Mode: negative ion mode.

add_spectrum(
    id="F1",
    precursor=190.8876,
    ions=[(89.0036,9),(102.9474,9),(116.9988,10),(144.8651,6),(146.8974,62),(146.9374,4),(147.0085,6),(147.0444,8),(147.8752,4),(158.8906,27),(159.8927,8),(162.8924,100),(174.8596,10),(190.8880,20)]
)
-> Reads as inorganic or metal-containing ion. Retention time: 31.0 min. Energy setting: 21.5.

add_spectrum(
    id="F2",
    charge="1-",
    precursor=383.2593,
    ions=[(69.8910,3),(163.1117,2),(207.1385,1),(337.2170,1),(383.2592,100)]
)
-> Tentative composition C25H35O3-. Retention time: 31.0 min. Energy setting: 21.5.

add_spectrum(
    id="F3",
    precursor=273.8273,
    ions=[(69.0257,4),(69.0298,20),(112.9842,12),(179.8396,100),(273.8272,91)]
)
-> Reads as inorganic or metal-containing ion. Retention time: 31.0 min. Energy setting: 21.5.

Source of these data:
Source: Solanum lycopersicum
MS platform: Thermo Q Exactive Plus Orbitrap
Extract: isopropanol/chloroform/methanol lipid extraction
Treatment: control (no waterlogging)
Method: C30 reversed phase, negative mode
Material: roots
Strain: Moneymaker
This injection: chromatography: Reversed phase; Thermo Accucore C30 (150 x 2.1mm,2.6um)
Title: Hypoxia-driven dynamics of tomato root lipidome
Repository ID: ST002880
